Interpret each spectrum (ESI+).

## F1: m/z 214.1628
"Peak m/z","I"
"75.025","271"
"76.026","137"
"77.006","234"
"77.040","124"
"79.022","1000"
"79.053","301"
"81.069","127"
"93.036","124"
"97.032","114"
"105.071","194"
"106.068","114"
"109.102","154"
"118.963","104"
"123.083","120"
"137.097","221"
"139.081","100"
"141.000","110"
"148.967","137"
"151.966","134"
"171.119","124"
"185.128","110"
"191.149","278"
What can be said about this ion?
Small ions: 109.102 C8H13+. Observed at 150 s.

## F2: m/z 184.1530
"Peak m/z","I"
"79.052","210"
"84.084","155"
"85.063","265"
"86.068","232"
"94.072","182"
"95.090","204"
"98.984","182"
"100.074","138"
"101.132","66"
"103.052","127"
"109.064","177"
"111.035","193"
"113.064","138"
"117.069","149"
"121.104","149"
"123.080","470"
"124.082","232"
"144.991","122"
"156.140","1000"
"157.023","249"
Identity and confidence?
No confident match or formula. Observed at 151 s.

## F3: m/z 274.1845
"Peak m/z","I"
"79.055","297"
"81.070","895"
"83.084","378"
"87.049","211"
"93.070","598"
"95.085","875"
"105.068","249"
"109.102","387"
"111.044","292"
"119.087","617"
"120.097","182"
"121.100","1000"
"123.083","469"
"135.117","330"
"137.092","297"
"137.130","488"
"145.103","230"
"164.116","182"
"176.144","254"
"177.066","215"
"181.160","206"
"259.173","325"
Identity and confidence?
Candidate ion formulas, none certain: C14H28NO2S+ (64% of fragment height). Small ions: 109.102 C8H13+, 83.084 C6H11+. Observed at 151 s.

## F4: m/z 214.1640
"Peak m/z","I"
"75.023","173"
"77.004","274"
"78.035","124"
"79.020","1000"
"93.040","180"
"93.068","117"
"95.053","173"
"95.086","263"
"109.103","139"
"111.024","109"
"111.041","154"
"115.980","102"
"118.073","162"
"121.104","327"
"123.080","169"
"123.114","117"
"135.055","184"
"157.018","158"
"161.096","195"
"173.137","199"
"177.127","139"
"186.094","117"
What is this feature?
Small ions: 109.103 C8H13+, 95.086 C7H11+. Observed at 152 s.

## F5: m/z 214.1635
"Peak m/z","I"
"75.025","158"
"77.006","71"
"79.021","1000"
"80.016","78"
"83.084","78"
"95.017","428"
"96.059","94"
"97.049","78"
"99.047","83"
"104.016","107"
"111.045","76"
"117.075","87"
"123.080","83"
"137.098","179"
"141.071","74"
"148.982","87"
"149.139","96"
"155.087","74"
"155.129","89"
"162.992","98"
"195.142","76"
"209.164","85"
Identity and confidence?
Small ions: 149.139 C5H17N4O+. Observed at 154 s.

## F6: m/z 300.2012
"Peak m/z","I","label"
"79.055","1000","C6H7+"
"81.071","565","C6H9+"
"82.074","156",""
"83.049","114","C5H7O+"
"83.086","144","C6H11+"
"91.055","516","C7H7+"
"93.071","884","C7H9+"
"94.074","108",""
"95.048","113","C6H7O+"
"95.087","272","C7H11+"
"105.045","569",""
"105.072","285","C5H13S+ (loss of C11H17NO2)"
"107.085","333","C8H11+ (loss of C8H19NO2S)"
"109.100","184",""
"119.085","171","C9H11+ (loss of C7H19NO2S)"
"121.103","269",""
"122.066","146",""
"133.102","177","C10H13+ (loss of C6H17NO2S)"
"135.084","146","C6H15OS+ (loss of C10H15NO)"
"161.134","149","C12H17+ (loss of C4H13NO2S)"
"189.123","106",""
"285.189","133",""
Annotation?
Best ion formula, uncertain: C16H30NO2S+. A better scan would help confirm this. Confidence 0.63. Observed at 155 s.

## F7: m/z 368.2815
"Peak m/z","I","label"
"81.033","49","C5H5O+"
"81.070","130","C6H9+"
"83.085","79","C6H11+"
"85.029","1000","C4H5O2+"
"93.068","60",""
"95.045","42",""
"95.086","41","C7H11+"
"97.065","100","C6H9O+"
"101.058","121",""
"105.043","73",""
"109.065","54","C7H9O+"
"121.101","40","C9H13+"
"123.081","157","C8H11O+"
"123.116","75","C9H15+"
"135.082","58","C9H11O+"
"139.040","45","C7H7O3+"
"144.101","109",""
"151.111","71","C10H15O+"
"162.107","42",""
"196.138","41",""
"241.141","45",""
"368.278","229","precursor"
Which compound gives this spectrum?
Best ion formula, uncertain: C21H38NO4+. Confidence 0.57. Observed at 155 s.

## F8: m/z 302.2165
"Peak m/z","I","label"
"79.055","624","C6H7+"
"81.070","1000","C6H9+"
"82.072","123",""
"83.048","113",""
"91.055","415","C7H7+"
"93.070","704","C7H9+"
"95.051","103",""
"95.086","1000","C7H11+"
"105.046","99","C6H5N2+ (loss of C7H23N3O3)"
"105.071","373","C8H9+ (loss of C5H19N5O3)"
"107.087","190","C8H11+ (loss of C5H17N5O3)"
"109.103","416","C8H13+ (loss of C5H15N5O3)"
"119.087","306",""
"121.102","212","C9H13+ (loss of C4H15N5O3)"
"123.079","150",""
"133.104","113",""
"143.087","103",""
"147.117","126",""
"165.164","310",""
"189.162","226",""
"285.191","136","C13H25N4O3+ (loss of NH3)"
"302.219","152","precursor"
Best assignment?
Best ion formula, uncertain: C13H28N5O3+. This spectrum alone may not be enough to confirm it. Confidence 0.60. Observed at 157 s.

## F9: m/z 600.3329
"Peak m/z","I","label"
"79.056","27",""
"81.069","40","C6H9+"
"85.065","32",""
"86.097","363","C5H12N+"
"91.056","36",""
"93.069","34",""
"95.050","24",""
"95.085","36",""
"97.066","29",""
"98.984","32",""
"104.107","263","C5H14NO+"
"105.045","24",""
"109.067","30",""
"111.081","24",""
"119.086","28",""
"123.080","30",""
"125.000","350",""
"149.095","33",""
"166.066","29",""
"184.075","1000",""
"185.079","63",""
"600.328","24","precursor"
Best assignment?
Ion C30H51NO9P+, likely [M+H]+ of C30H50NO9P; structure open. Class: Glycerophospholipids. Confidence 0.70. Observed at 157 s.

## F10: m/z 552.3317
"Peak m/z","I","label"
"79.055","132","C6H7+"
"81.070","40","C6H9+"
"84.081","43","C5H10N+"
"86.097","330","C5H12N+"
"88.043","38",""
"91.054","39",""
"95.086","61","C7H11+"
"98.985","50","H4O4P+"
"104.106","193","C5H14NO+"
"117.071","49","C9H9+"
"123.083","66",""
"125.000","208",""
"129.070","43","C10H9+"
"129.101","55",""
"169.085","41",""
"184.075","1000",""
"185.079","41",""
"251.126","37",""
"256.098","76","C15H14NO3+"
"279.162","39",""
"312.119","47","C11H23NO7P+"
"552.334","43","precursor"
Annotation?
Tentatively the lipid PC 18:1;O (C26H50NO9P, [M+H]+). Confidence 0.70. Observed at 158 s.

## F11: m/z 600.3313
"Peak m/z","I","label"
"79.054","51","C6H7+"
"81.032","29",""
"81.069","40","C6H9+"
"84.081","19",""
"86.096","416","C5H12N+"
"87.102","27",""
"98.984","40",""
"104.107","236","C5H14NO+"
"105.110","23",""
"121.065","29",""
"123.056","18",""
"123.080","49","C8H11O+"
"125.000","315",""
"137.100","27",""
"143.011","38",""
"147.085","20",""
"184.075","1000",""
"185.081","44",""
"474.235","20",""
"582.314","37",""
"597.345","21",""
"600.336","50","precursor"
Which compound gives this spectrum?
Ion C30H51NO9P+, likely [M+H]+ of C30H50NO9P; structure open. Confidence 0.71. Observed at 160 s.

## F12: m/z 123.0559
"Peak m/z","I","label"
"78.032","33",""
"80.049","671","C5H6N+ (loss of HNCO)"
"96.045","284","C5H6NO+ (loss of HCN)"
"105.068","25",""
"106.027","41",""
"107.047","46",""
"120.953","35",""
"123.055","1000","precursor"
Which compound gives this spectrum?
[M+H]+ of C6H6N2O, probably Nicotinamide, NC(=O)c1cccnc1. Confidence 0.88. Observed at 161 s.
Structure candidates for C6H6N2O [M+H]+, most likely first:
  Nicotinamide, NC(=O)c1cccnc1 (88%)
  other (12%)

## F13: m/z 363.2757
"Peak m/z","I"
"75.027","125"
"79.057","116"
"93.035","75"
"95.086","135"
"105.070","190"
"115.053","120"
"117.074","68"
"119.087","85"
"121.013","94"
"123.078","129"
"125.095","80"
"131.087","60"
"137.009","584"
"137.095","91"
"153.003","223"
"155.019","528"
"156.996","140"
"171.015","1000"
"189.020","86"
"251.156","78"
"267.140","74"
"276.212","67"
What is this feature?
Small ions: 131.087 C10H11+, 119.087 C9H11+, 105.070 C8H9+, 95.086 C7H11+. Observed at 161 s.

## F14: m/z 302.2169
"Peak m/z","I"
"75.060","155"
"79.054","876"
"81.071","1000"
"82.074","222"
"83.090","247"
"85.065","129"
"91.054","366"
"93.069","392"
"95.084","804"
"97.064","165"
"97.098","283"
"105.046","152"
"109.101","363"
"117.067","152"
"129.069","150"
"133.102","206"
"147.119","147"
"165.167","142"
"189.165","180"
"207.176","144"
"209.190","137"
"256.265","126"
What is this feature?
Candidate ion formulas, none certain: C16H32NO2S+ (71% of fragment height). Small ions: 109.101 C8H13+, 81.071 C6H9+, 79.054 C6H7+. Observed at 162 s.

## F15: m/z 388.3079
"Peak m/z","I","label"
"81.069","57","C6H9+"
"85.029","1000","C4H5O2+"
"91.053","47","C7H7+"
"93.071","40",""
"108.044","58","C6H6NO+"
"109.101","43","C8H13+"
"110.038","39",""
"111.079","37",""
"123.081","71","C8H11O+"
"137.095","43","C9H13O+"
"144.100","37",""
"155.021","66",""
"157.022","39",""
"162.111","37",""
"171.014","116",""
"172.016","44",""
"229.110","266",""
"230.117","83",""
"231.127","65",""
"235.074","42",""
"386.132","125",""
"388.304","157",""
What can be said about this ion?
Best ion formula, uncertain: C21H42NO5+. Confidence 0.78. Observed at 162 s.

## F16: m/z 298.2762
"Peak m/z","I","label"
"79.055","396","C6H7+"
"81.072","1000",""
"82.066","546","C5H8N+"
"85.066","246","C5H9O+"
"91.054","614","C7H7+"
"93.071","290","C7H9+"
"95.086","491","C7H11+"
"105.044","229",""
"105.069","276","C8H9+ (loss of C10H27NO2)"
"109.103","266",""
"111.080","181","C7H11O+ (loss of C11H25NO)"
"117.069","198","C9H9+ (loss of C9H27NO2)"
"121.102","235","C9H13+ (loss of C9H23NO2)"
"123.081","195","C8H11O+ (loss of C10H25NO)"
"133.065","181",""
"135.081","157","C9H11O+ (loss of C9H25NO)"
"137.096","259","C9H13O+ (loss of C9H23NO)"
"145.105","246",""
"250.254","471","C17H32N+ (loss of CH4O2)"
"262.255","406","C18H32N+ (loss of 2 H2O)"
"280.266","979","C18H34NO+ (loss of H2O)"
"282.284","177",""
What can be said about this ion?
Best ion formula, uncertain: C18H36NO2+. Confidence 0.79. Observed at 164 s.

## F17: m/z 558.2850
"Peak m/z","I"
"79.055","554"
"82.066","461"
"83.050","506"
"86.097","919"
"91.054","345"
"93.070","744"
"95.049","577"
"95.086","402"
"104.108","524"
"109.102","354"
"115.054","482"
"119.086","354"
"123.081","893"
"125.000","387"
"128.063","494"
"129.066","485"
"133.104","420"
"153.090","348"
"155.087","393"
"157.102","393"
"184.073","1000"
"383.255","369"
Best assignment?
Small ions: 157.102 C12H13+, 119.086 C9H11+, 115.054 C9H7+, 109.102 C8H13+, 104.108 C5H14NO+, 95.086 C7H11+, 93.070 C7H9+, 86.097 C5H12N+, 82.066 C5H8N+, 79.055 C6H7+. Observed at 164 s.

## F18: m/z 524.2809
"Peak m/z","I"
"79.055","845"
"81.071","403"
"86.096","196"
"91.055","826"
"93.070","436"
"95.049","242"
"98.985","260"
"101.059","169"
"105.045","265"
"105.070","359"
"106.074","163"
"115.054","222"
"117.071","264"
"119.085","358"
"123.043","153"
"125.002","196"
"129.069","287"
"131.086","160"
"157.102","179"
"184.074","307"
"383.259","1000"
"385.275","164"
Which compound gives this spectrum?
Neutral losses: C2H8NO4P to 383.259. Small ions: 157.102 C12H13+, 131.086 C10H11+, 93.070 C7H9+, 91.055 C7H7+, 86.096 C5H12N+, 81.071 C6H9+, 79.055 C6H7+. Observed at 165 s.

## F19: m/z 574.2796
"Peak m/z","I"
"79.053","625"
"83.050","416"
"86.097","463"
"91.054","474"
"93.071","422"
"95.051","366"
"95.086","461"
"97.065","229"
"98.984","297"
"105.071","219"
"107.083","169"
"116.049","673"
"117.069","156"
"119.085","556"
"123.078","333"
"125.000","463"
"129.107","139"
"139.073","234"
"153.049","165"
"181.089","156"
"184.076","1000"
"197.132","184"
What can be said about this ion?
Small ions: 105.071 C8H9+, 95.086 C7H11+, 93.071 C7H9+, 86.097 C5H12N+. Observed at 166 s.

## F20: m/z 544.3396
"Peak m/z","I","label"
"79.054","15",""
"81.070","18",""
"86.097","532","C5H12N+"
"87.101","19",""
"91.054","17",""
"93.070","12",""
"98.984","57",""
"104.107","164","C5H14NO+"
"116.993","14",""
"121.103","13",""
"125.000","448",""
"126.006","12",""
"143.011","17",""
"146.983","30",""
"184.074","1000",""
"185.078","74",""
"186.081","10",""
"339.290","34",""
"485.266","50","C23H43NaO7P+ (loss of C3H9N)"
"486.269","17",""
"544.339","98","precursor"
What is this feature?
Best ion formula, uncertain: C26H52NNaO7P+. Confidence 0.81. Observed at 180 s.

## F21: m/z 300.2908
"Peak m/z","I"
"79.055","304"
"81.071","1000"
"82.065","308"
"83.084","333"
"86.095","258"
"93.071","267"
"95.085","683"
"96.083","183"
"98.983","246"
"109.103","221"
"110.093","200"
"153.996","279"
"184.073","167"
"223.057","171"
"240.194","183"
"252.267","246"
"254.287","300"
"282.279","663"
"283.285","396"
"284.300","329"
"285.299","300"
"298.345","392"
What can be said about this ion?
The ion is C18H38NO2+. Much of the strong signal is not assigned to this ion. Observed at 184 s.

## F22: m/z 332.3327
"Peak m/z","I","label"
"81.071","18",""
"86.095","26",""
"91.054","1000","C7H7+"
"92.059","32",""
"102.091","21",""
"105.041","20",""
"137.099","29",""
"140.978","20",""
"143.000","18",""
"157.020","17",""
"159.996","17",""
"161.118","16",""
"166.100","17",""
"171.120","20",""
"183.119","19",""
"207.187","22",""
"231.931","15",""
"240.270","253","C16H34N+ (loss of C7H8)"
"241.273","20",""
"322.945","15",""
"330.339","19",""
"332.330","228","precursor"
Which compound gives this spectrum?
The ion is C23H42N+. A better scan would help confirm this. Confidence 0.97. Observed at 188 s.

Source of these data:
Source: Mus musculus
Mass spectrometer: maXis
Preparation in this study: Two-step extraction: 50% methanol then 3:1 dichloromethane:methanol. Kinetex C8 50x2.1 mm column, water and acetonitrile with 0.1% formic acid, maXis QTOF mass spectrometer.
Health: uninfected control
Material: heart tissue
Data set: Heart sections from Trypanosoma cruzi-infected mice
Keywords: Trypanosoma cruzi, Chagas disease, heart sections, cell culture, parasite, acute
